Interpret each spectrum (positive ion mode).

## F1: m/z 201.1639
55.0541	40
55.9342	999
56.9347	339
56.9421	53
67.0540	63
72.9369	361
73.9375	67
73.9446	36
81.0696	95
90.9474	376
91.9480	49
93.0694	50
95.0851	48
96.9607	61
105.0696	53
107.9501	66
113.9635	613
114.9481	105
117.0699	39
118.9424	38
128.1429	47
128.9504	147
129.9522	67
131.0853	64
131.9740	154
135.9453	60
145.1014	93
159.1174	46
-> Tentative composition C15H21+. Some main peaks are unassigned, so the spectrum may be mixed. Elutes at 10.1 min.

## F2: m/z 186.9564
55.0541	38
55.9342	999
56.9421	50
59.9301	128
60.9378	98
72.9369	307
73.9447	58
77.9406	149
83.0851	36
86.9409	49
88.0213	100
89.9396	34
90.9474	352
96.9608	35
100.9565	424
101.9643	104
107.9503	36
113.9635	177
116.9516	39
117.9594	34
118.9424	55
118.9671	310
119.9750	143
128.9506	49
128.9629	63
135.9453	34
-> Likely inorganic or metal-containing ion. Elutes at 10.2 min.

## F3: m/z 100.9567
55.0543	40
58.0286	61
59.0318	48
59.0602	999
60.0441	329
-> No annotation. Elutes at 10.3 min.

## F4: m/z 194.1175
58.0649	537	C3H8N+
59.0729	42
70.9414	63
82.9330	50
107.0488	336	C7H7O+ (C4H9NO lost)
111.9682	63
118.9544	79
135.0439	999	C8H7O2+ (C3H9N lost)
141.1253	34
-> [M]+ of C11H16NO2; a weak lead is (4-carboxyphenyl)methyl-trimethylazanium, C[N+](C)(C)Cc1ccc(C(=O)O)cc1 or something close to it. Elutes at 10.1 min.
Ranked candidates for C11H16NO2 [M]+: (4-carboxyphenyl)methyl-trimethylazanium, C[N+](C)(C)Cc1ccc(C(=O)O)cc1 48%; (3-carboxyphenyl)methyl-trimethylazanium, C[N+](C)(C)Cc1cccc(C(=O)O)c1 6%; other 46%

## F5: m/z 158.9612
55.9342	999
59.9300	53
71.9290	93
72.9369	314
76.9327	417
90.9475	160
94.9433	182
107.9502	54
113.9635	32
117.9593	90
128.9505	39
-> Likely inorganic or metal-containing ion. Elutes at 10.3 min.

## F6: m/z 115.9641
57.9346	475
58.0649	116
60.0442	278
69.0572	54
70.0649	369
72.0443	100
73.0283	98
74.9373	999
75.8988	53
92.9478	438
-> Likely nickel adduct ion: NiC2H4NO+. Elutes at 10.2 min.

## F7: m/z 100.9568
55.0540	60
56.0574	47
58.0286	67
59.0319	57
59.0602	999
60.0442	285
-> No annotation. Elutes at 10.2 min.

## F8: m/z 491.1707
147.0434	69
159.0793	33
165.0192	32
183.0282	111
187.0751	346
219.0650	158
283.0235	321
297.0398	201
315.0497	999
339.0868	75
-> Candidate ion formulas, none certain: C28H27O8+ (score 0.81, explains 91%). If C28H27O8+: fragment formulas: 339.0868 C19H15O6+, 315.0497 C16H11O7+, 297.0398 C16H9O6+, 219.0650 C12H11O4+, 187.0751 C12H11O2+, 183.0282 C8H7O5+, 147.0434 C9H7O2+. Elutes at 10.2 min.

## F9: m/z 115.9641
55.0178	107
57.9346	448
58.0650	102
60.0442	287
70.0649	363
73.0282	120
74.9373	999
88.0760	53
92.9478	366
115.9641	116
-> Likely nickel adduct ion: NiC2H4NO+. Elutes at 10.1 min.

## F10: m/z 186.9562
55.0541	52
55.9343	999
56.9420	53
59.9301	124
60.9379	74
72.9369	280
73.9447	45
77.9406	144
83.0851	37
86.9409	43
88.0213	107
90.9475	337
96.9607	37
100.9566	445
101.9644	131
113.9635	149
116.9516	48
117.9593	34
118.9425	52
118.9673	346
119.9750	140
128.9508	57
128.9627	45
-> Likely inorganic or metal-containing ion. Elutes at 10.3 min.

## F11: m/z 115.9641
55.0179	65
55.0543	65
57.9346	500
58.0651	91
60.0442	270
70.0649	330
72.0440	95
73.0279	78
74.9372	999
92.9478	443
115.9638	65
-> Likely nickel adduct ion: NiC2H4NO+. Elutes at 10.2 min.

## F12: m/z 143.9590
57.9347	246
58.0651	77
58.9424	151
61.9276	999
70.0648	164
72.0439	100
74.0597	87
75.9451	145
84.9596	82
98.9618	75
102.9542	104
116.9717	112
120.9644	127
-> Likely inorganic or metal-containing ion. Elutes at 10.1 min.

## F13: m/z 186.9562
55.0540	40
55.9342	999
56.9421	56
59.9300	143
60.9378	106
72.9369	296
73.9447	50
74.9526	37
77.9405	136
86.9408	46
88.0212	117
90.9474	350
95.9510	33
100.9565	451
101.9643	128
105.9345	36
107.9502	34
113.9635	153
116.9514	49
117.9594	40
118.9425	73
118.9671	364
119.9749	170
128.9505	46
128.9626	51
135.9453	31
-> Likely inorganic or metal-containing ion. Elutes at 10.3 min.

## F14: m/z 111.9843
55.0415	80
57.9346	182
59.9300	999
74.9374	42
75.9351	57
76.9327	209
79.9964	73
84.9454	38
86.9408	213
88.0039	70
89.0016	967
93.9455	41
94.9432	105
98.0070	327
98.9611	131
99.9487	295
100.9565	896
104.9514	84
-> Likely inorganic or metal-containing ion. Elutes at 10.3 min.

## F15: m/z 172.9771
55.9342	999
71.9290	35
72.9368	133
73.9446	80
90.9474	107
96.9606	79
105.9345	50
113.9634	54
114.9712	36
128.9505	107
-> Likely inorganic or metal-containing ion. Elutes at 10.4 min.

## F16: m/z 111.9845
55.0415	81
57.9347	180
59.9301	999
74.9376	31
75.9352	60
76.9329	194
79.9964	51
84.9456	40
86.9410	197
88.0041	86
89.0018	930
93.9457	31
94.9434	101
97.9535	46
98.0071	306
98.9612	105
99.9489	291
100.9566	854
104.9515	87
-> Likely inorganic or metal-containing ion. Elutes at 10.2 min.

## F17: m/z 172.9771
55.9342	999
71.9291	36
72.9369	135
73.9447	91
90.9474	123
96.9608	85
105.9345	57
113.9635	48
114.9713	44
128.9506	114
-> Likely inorganic or metal-containing ion. Elutes at 10.3 min.

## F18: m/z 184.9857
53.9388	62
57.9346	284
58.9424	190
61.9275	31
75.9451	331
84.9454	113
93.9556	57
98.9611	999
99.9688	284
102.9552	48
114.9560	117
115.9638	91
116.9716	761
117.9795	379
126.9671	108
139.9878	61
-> Likely inorganic or metal-containing ion. Elutes at 10.3 min.

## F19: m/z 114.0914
55.0177	142	C3H3O+ (C3H9N lost)
55.0541	363	C4H7+ (C2H5NO lost)
56.0494	87	C3H6N+ (C3H6O lost)
58.0649	226	C3H8N+ (C3H4O lost)
63.9273	45
67.0540	137	C5H7+ (CH5NO lost)
68.0492	155	C4H6N+ (C2H6O lost)
69.0696	597	C5H9+ (CH3NO lost)
70.0648	71	C4H8N+ (C2H4O lost)
71.0490	30
72.0804	101	C4H10N+ (C2H2O lost)
72.9369	721
79.0540	849	C6H7+ (H2O + NH3 lost)
81.0570	28
86.0598	80	C4H8NO+ (C2H4 lost)
86.0963	64	C5H12N+ (CO lost)
90.9475	329
91.0004	50
95.0489	60
96.0805	306	C6H10N+ (H2O lost)
97.0646	102	C6H9O+ (NH3 lost)
104.9538	52
114.0911	999	C6H12NO+ (precursor)
-> Ion C6H12NO+, likely [M+H]+ of C6H11NO; structure open. Elutes at 10.1 min.
Ranked candidates: Caprolactam, OC1=NCCCCC1 as [M+H]+ 12%; Aminocaproic acid, NCCCCCC(=O)O as [M+H-H2O]+ 4%; Leucine, CC(C)CC(N)C(=O)O as [M+H-H2O]+ 4%; 3-iminohexan-2-one, CCCC(=N)C(C)=O as [M+H]+ 3%; other 77%

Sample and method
Source: Piper
Acquired on: Orbitrap ID-X
Preparation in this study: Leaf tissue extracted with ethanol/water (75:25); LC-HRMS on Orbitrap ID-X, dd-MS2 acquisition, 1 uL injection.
Material: leaf
Method: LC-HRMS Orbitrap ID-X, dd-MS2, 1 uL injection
Extract: ethanol/water 75:25
Study: Piper Plants LC-HRMS Screening
Tags: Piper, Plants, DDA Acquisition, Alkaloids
